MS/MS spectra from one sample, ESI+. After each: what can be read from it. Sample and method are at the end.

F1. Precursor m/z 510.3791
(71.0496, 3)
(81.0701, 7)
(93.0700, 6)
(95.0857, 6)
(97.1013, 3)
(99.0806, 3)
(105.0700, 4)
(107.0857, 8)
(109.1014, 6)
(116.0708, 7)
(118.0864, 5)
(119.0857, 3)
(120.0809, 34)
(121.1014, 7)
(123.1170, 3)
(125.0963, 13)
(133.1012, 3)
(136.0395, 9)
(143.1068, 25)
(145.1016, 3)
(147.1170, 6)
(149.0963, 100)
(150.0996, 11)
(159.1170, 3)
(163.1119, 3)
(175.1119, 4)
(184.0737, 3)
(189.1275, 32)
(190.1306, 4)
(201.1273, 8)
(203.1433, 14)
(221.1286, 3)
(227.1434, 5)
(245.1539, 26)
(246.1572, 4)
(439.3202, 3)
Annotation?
Best ion formula, uncertain: C29H52NO6+. (p = 0.78). Retention time: 223 s.
Fragment ions: 81.0701 C6H9+ | 93.0700 C7H9+ | 95.0857 C7H11+ | 107.0857 C8H11+ | 109.1014 C8H13+ | 125.0963 C8H13O+ | 143.1068 C8H15O2+ | 147.1170 C11H15+ | 149.0963 C10H13O+ | 175.1119 C12H15O+ | 189.1275 C13H17O+ | 201.1273 C14H17O+ | 203.1433 C14H19O+ | 227.1434 C16H19O+ | 245.1539 C16H21O2+

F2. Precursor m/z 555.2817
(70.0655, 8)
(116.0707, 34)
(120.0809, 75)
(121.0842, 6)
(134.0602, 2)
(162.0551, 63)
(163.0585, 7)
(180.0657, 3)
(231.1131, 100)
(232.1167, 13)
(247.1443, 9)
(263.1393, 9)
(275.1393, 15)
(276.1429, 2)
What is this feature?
Best ion formula, uncertain: C29H39N4O7+. (p = 0.87). Retention time: 223 s.
Fragment ions: 70.0655 C4H8N+ | 116.0707 C5H10NO2+ | 120.0809 C8H10N+ | 162.0551 C9H8NO2+ | 231.1131 C13H15N2O2+ | 247.1443 C14H19N2O2+ | 263.1393 C14H19N2O3+ | 275.1393 C15H19N2O3+

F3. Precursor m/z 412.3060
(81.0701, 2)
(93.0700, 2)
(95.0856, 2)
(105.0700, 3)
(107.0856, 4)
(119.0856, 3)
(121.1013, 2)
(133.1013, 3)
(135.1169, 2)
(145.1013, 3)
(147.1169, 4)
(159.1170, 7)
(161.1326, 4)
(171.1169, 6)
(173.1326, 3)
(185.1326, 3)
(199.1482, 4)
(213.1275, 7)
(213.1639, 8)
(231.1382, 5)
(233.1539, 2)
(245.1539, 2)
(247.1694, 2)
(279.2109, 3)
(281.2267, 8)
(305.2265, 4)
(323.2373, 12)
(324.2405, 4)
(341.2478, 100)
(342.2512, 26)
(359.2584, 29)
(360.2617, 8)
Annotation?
[M+NH4]+ of C23H38O5; best candidate, uncertain: Norcholic acid, CC(CC(=O)O)C1CCC2C3C(O)CC4CC(O)CCC4(C)C3CC(O)C12C. (p = 0.53). Retention time: 228 s.
Fragment ions: 159.1170 C12H15+ | 161.1326 C12H17+ | 171.1169 C13H15+ | 213.1275 C15H17O+ | 213.1639 C16H21+ | 281.2267 C21H29+ | 323.2373 C23H31O+ (loss of H11NO4) | 341.2478 C23H33O2+ (loss of H9NO3) | 359.2584 C23H35O3+ (loss of 2 H2O + NH3)
Structure candidates for C23H38O5 [M+NH4]+, most likely first: 0.53 Norcholic acid, CC(CC(=O)O)C1CCC2C3C(O)CC4CC(O)CCC4(C)C3CC(O)C12C | 0.08 CC(CCC(=O)O)C1CCC2C1C(O)CC1C2C(O)CC2CC(O)CCC21C | 0.05 CC(CCC(=O)O)C1CCC2C3C(O)CC4CC(O)CCC4C3CC(O)C12C | 0.04 Noravicholic acid, CC(CC(=O)O)C1C(O)CC2C3C(O)CC4CC(O)CCC4(C)C3CCC21C | 0.04 CC(CCC(=O)O)C1C(O)CC2C1CCC1C2C(O)CC2CC(O)CCC21C | 0.26 something else

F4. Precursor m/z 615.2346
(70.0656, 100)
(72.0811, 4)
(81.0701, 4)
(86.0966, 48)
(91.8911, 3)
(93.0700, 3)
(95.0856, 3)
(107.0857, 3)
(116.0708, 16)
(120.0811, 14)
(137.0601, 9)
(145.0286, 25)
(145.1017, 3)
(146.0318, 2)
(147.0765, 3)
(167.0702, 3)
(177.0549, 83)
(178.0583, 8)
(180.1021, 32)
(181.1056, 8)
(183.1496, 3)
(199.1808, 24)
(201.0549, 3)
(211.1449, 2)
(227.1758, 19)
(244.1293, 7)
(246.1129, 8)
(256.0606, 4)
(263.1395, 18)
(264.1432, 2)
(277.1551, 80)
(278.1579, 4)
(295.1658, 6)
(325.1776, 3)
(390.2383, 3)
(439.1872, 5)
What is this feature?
Best ion formula, uncertain: C34H35N2O9+. A better scan would help confirm this. (p = 0.76). Retention time: 220 s.
Fragment ions: 70.0656 C4H8N+ | 72.0811 C4H10N+ | 86.0966 C5H12N+ | 116.0708 C5H10NO2+ | 120.0811 C8H10N+ | 137.0601 C8H9O2+ | 145.0286 C9H5O2+ | 177.0549 C10H9O3+ | 180.1021 C10H14NO2+ | 199.1808 C11H23N2O+ | 227.1758 C12H23N2O2+ | 246.1129 C14H16NO3+ | 263.1395 C14H19N2O3+ | 277.1551 C15H21N2O3+ | 295.1658 C15H23N2O4+ | 439.1872 C24H27N2O6+

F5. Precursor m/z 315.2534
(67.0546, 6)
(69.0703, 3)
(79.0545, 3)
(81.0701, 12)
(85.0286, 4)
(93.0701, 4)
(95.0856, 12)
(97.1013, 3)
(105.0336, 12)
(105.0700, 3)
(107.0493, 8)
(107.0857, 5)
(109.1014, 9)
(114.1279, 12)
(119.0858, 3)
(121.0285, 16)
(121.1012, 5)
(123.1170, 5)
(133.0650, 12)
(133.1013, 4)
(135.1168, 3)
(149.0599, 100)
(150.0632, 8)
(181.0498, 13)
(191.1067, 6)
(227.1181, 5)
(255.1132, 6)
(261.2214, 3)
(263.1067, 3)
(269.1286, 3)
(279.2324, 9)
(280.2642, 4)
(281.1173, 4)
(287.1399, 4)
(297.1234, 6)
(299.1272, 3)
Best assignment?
Best ion formula, uncertain: C18H35O4+. Retention time: 221 s.

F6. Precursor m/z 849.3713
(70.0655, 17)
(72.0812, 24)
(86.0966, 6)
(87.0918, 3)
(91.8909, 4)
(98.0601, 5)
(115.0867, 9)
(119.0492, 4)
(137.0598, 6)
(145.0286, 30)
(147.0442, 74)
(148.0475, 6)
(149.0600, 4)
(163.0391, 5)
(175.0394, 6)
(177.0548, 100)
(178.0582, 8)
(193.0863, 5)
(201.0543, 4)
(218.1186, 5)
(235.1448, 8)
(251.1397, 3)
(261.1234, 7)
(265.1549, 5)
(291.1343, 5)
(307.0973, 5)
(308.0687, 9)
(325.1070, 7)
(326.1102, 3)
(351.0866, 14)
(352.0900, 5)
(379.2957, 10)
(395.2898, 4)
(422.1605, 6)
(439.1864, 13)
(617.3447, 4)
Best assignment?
Best ion formula, uncertain: C47H53N4O11+. (p = 0.77). Retention time: 223 s.
Fragment ions: 70.0655 C4H8N+ | 72.0812 C4H10N+ | 86.0966 C5H12N+ | 98.0601 C5H8NO+ | 115.0867 C5H11N2O+ | 137.0598 C8H9O2+ | 145.0286 C9H5O2+ | 147.0442 C9H7O2+ | 149.0600 C9H9O2+ | 163.0391 C9H7O3+ | 175.0394 C10H7O3+ | 177.0548 C10H9O3+ | 193.0863 C11H13O3+ | 218.1186 C13H16NO2+ | 235.1448 C13H19N2O2+ | 261.1234 C14H17N2O3+ | 265.1549 C14H21N2O3+ | 291.1343 C15H19N2O4+ | 307.0973 C19H15O4+ | 325.1070 C19H17O5+ | 351.0866 C20H15O6+ | 379.2957 C22H39N2O3+ | 422.1605 C24H24NO6+ | 439.1864 C24H27N2O6+

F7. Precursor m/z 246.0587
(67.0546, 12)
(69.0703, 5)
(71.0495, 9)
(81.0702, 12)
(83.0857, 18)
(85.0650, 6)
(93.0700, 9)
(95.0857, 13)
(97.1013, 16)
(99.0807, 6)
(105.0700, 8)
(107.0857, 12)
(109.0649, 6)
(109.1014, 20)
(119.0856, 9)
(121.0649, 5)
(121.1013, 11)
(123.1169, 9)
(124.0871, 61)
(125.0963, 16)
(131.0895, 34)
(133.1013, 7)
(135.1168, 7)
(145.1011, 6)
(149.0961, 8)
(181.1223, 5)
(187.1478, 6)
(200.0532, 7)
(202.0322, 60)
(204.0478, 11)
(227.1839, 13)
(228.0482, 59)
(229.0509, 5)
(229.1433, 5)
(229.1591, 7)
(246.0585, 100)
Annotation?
Ion formula C13H12NO2S+; adduct and structure open. A better scan would help confirm this. Retention time: 221 s.

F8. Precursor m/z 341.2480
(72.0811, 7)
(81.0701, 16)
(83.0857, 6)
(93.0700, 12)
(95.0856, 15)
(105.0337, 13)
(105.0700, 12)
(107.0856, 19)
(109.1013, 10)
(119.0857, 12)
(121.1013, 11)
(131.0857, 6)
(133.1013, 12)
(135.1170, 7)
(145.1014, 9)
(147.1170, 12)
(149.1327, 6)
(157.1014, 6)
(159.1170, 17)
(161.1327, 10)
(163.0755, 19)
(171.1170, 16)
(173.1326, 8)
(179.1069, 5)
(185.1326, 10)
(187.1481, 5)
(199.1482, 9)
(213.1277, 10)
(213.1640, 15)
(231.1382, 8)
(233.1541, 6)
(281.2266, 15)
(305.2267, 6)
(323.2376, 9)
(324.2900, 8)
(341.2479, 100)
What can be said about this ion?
C23H33O2+; most likely C23H36O4 as [M+H-2H2O]+. No structure assigned. Class: Steroids and steroid derivatives. (p = 0.84). Retention time: 230 s.
Fragment ions: 81.0701 C6H9+ | 83.0857 C6H11+ | 93.0700 C7H9+ | 95.0856 C7H11+ | 105.0337 C7H5O+ | 105.0700 C8H9+ | 107.0856 C8H11+ | 109.1013 C8H13+ | 119.0857 C9H11+ | 131.0857 C10H11+ | 145.1014 C11H13+ | 147.1170 C11H15+ | 149.1327 C11H17+ | 157.1014 C12H13+ | 159.1170 C12H15+ | 161.1327 C12H17+ | 163.0755 C10H11O2+ | 171.1170 C13H15+ | 173.1326 C13H17+ | 179.1069 C11H15O2+ | 185.1326 C14H17+ | 187.1481 C14H19+ | 199.1482 C15H19+ | 213.1277 C15H17O+ | 213.1640 C16H21+ | 231.1382 C15H19O2+ | 233.1541 C15H21O2+ | 281.2266 C21H29+ (loss of C2H4O2) | 305.2267 C23H29+ (loss of 2 H2O) | 323.2376 C23H31O+ (loss of H2O) | 341.2479 precursor
Structure candidates for C23H36O4 [M+H-2H2O]+, most likely first: 0.08 CC(CC(=O)O)C1CCC2C3C=CC4CC(O)CCC4(C)C3CC(O)C12C | 0.03 CC(CC(=O)O)C1C=CC2C3C(O)CC4CC(O)CCC4(C)C3CCC12C (in silico) | 0.89 something else

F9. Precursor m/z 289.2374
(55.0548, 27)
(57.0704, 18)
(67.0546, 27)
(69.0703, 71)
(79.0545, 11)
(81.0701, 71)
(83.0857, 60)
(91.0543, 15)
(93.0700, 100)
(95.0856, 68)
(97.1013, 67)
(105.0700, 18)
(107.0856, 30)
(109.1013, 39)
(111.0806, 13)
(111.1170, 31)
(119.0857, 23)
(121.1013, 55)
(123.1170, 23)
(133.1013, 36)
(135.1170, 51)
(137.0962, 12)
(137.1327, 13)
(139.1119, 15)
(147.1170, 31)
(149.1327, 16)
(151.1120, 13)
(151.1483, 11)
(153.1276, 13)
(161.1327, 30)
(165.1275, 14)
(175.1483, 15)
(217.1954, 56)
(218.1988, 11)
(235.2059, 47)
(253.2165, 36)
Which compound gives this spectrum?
C16H33O4+; most likely C16H32O4 as [M+H]+. No structure assigned. (p = 1.00). Retention time: 229 s.
Fragment ions: 55.0548 C4H7+ | 57.0704 C4H9+ | 67.0546 C5H7+ | 69.0703 C5H9+ | 79.0545 C6H7+ | 81.0701 C6H9+ | 83.0857 C6H11+ | 91.0543 C7H7+ | 93.0700 C7H9+ | 95.0856 C7H11+ | 97.1013 C7H13+ | 105.0700 C8H9+ | 107.0856 C8H11+ | 109.1013 C8H13+ | 111.0806 C7H11O+ | 111.1170 C8H15+ | 119.0857 C9H11+ | 123.1170 C9H15+ | 137.0962 C9H13O+ | 137.1327 C10H17+ | 139.1119 C9H15O+ | 147.1170 C11H15+ | 149.1327 C11H17+ | 151.1120 C10H15O+ | 151.1483 C11H19+ | 153.1276 C10H17O+ | 175.1483 C13H19+ | 217.1954 C16H25+ (loss of H8O4) | 235.2059 C16H27O+ (loss of 3 H2O) | 253.2165 C16H29O2+ (loss of 2 H2O)
Structure candidates for C16H32O4 [M+H]+, most likely first: 0.13 10,16-dihydroxyhexadecanoic acid, O=C(O)CCCCCCCCC(O)CCCCCCO | 0.05 9,16-dihydroxy-palmitic acid, O=C(O)CCCCCCCC(O)CCCCCCCO | 0.03 11,16-dihydroxyhexadecanoic acid, O=C(O)CCCCCCCCCC(O)CCCCCO | 0.79 something else

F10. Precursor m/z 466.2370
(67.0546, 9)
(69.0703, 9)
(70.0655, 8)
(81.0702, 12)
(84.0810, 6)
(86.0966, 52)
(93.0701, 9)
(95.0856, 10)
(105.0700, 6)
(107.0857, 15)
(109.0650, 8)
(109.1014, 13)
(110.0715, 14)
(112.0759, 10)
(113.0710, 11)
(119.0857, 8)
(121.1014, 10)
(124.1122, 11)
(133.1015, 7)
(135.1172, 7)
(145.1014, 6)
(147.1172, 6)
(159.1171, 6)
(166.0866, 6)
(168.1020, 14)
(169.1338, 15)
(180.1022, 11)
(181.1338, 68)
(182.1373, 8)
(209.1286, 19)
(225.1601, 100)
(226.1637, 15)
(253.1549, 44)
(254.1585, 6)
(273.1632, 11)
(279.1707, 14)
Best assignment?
By mass alone: 169.1338 C9H17N2O+, 166.0866 C9H12NO2+, 159.1171 C12H15+, 147.1172 C11H15+, 145.1014 C11H13+, 124.1122 C8H14N+, 119.0857 C9H11+, 113.0710 C5H9N2O+, 112.0759 C6H10NO+, 110.0715 C5H8N3+, 109.1014 C8H13+, 109.0650 C7H9O+, 107.0857 C8H11+, 105.0700 C8H9+, 95.0856 C7H11+, 93.0701 C7H9+, 86.0966 C5H12N+, 84.0810 C5H10N+, 81.0702 C6H9+, 70.0655 C4H8N+, 69.0703 C5H9+, 67.0546 C5H7+. Often a marker: 86.0966 (leucine or isoleucine immonium); isomers are possible. Ranked ion formulas (unconfirmed): C23H36N3O5S+ (score 0.47, explains 96%). Retention time: 221 s.

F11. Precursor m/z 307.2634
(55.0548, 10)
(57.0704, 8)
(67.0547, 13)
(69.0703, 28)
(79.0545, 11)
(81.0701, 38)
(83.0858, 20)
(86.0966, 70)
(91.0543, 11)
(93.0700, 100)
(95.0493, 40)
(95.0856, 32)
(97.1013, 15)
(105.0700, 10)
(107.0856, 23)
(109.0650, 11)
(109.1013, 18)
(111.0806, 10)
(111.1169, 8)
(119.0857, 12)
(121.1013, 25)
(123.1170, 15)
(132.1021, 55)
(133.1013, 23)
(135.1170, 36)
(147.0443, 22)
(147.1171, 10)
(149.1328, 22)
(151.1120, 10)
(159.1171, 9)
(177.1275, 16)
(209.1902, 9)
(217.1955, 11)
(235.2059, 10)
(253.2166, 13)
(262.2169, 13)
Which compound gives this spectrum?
By mass alone: 151.1120 C10H15O+, 149.1328 C11H17+, 147.1171 C11H15+, 123.1170 C9H15+, 119.0857 C9H11+, 111.1169 C8H15+, 111.0806 C7H11O+, 109.1013 C8H13+, 109.0650 C7H9O+, 107.0856 C8H11+, 105.0700 C8H9+, 97.1013 C7H13+, 95.0856 C7H11+, 95.0493 C6H7O+, 93.0700 C7H9+, 91.0543 C7H7+, 86.0966 C5H12N+, 83.0858 C6H11+, 81.0701 C6H9+, 79.0545 C6H7+, 69.0703 C5H9+, 67.0547 C5H7+. Often a marker: 86.0966 (leucine or isoleucine immonium); isomers are possible. Retention time: 229 s.

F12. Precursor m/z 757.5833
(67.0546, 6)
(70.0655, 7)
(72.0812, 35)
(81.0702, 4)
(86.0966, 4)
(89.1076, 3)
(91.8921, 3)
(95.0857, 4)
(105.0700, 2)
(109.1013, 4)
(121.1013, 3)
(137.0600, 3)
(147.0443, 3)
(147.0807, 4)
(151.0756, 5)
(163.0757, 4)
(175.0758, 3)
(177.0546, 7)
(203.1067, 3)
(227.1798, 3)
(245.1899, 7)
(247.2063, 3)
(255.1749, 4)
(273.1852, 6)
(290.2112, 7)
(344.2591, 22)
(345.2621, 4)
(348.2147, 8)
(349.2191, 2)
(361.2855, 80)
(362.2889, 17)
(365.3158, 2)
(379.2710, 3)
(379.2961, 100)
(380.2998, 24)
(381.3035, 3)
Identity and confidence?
Best ion formula, uncertain: C44H77N4O6+. (p = 0.58). Retention time: 228 s.
Fragment ions: 67.0546 C5H7+ | 70.0655 C4H8N+ | 72.0812 C4H10N+ | 81.0702 C6H9+ | 86.0966 C5H12N+ | 95.0857 C7H11+ | 109.1013 C8H13+ | 147.0807 C10H11O+ | 151.0756 C9H11O2+ | 163.0757 C10H11O2+ | 177.0546 C10H9O3+ | 245.1899 C17H25O+ | 255.1749 C18H23O+ | 273.1852 C18H25O2+ | 290.2112 C18H28NO2+ | 344.2591 C22H34NO2+ | 361.2855 C22H37N2O2+ | 379.2961 C22H39N2O3+

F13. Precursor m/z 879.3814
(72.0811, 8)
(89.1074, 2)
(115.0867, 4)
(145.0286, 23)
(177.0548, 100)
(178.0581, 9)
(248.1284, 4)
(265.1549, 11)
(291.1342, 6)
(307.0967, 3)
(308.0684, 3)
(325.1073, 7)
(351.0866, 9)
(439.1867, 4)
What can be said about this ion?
Best ion formula, uncertain: C48H55N4O12+. (p = 0.89). Retention time: 223 s.
Fragment ions: 72.0811 C4H10N+ | 145.0286 C9H5O2+ | 177.0548 C10H9O3+ | 265.1549 C14H21N2O3+ | 291.1342 C15H19N2O4+ | 325.1073 C19H17O5+ | 351.0866 C20H15O6+

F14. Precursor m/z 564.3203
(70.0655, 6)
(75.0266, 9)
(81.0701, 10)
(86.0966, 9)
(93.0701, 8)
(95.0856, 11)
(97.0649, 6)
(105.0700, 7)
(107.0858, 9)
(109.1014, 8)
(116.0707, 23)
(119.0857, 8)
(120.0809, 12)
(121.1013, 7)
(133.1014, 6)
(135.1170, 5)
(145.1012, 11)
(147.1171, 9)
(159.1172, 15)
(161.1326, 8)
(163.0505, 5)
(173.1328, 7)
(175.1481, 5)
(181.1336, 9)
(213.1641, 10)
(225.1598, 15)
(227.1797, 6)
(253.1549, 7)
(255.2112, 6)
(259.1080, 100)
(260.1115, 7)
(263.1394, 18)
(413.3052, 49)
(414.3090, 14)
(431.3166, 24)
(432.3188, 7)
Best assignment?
Ion formula C27H50NO9S+; adduct and structure open. A better scan would help confirm this. Retention time: 224 s.

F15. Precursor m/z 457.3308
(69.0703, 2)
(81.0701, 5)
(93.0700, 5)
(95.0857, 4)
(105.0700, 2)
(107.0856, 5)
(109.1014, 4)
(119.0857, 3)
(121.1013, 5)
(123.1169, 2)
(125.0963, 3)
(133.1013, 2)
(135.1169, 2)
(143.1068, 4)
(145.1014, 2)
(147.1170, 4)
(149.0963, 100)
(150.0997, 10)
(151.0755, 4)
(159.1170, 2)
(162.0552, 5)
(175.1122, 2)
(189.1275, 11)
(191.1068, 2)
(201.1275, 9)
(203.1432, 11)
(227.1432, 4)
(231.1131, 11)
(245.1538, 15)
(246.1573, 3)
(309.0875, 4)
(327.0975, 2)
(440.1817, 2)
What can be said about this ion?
Best ion formula, uncertain: C29H45O4+. (p = 0.78). Retention time: 222 s.
Fragment ions: 81.0701 C6H9+ | 93.0700 C7H9+ | 107.0856 C8H11+ | 109.1014 C8H13+ | 149.0963 C10H13O+ | 189.1275 C13H17O+ | 201.1275 C14H17O+ | 203.1432 C14H19O+ | 227.1432 C16H19O+ | 245.1538 C16H21O2+

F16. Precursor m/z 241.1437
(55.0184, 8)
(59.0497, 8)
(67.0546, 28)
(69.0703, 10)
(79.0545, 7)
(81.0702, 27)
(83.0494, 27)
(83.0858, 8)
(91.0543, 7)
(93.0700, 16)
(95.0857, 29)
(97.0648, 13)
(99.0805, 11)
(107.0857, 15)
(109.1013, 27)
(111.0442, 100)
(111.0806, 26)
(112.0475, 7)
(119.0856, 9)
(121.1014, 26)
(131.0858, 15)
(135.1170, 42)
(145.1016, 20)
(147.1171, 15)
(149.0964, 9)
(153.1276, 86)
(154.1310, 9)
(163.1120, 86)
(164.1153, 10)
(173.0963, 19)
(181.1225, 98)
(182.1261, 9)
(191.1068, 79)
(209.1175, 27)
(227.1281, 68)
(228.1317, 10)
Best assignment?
C13H21O4+; most likely C13H20O4 as [M+H]+. No structure assigned. (p = 0.71). Retention time: 225 s.
Fragment ions: 55.0184 C3H3O+ | 59.0497 C3H7O+ | 67.0546 C5H7+ | 69.0703 C5H9+ | 79.0545 C6H7+ | 81.0702 C6H9+ | 83.0494 C5H7O+ | 83.0858 C6H11+ | 91.0543 C7H7+ | 93.0700 C7H9+ | 95.0857 C7H11+ | 97.0648 C6H9O+ | 99.0805 C6H11O+ | 107.0857 C8H11+ | 109.1013 C8H13+ | 111.0442 C6H7O2+ | 111.0806 C7H11O+ | 119.0856 C9H11+ | 131.0858 C10H11+ | 145.1016 C11H13+ (loss of C2H8O4) | 147.1171 C11H15+ (loss of C2H6O4) | 149.0964 C10H13O+ (loss of C3H8O3) | 153.1276 C10H17O+ (loss of C3H4O3) | 163.1120 C11H15O+ (loss of C2H6O3) | 173.0963 C12H13O+ (loss of CH8O3) | 181.1225 C11H17O2+ (loss of C2H4O2) | 191.1068 C12H15O2+ (loss of CH6O2) | 209.1175 C12H17O3+ (loss of CH4O) | 227.1281 C12H19O4+ (loss of CH2)
Structure candidates for C13H20O4 [M+H]+, most likely first: 0.09 methyl 7-(3-hydroxy-5-oxocyclopenten-1-yl)heptanoate, COC(=O)CCCCCCC1=CC(O)CC1=O | 0.09 methyl 7-(2,5-dioxocyclopentyl)heptanoate, COC(=O)CCCCCCC1C(=O)CCC1=O | 0.04 methyl 7-(2-methyl-5-oxo-2H-furan-4-yl)heptanoate, COC(=O)CCCCCCC1=CC(C)OC1=O | 0.04 methyl 7-(4-hydroxy-5-oxocyclopenten-1-yl)heptanoate, COC(=O)CCCCCCC1=CCC(O)C1=O | 0.74 something else

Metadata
Species: Mus musculus
Instrument: Q Exactive
Study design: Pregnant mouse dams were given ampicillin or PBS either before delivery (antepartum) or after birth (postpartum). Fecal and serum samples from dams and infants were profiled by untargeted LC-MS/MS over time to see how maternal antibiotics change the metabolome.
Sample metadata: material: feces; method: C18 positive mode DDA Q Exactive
Data set: Maternal Infant Mouse Antibiotics
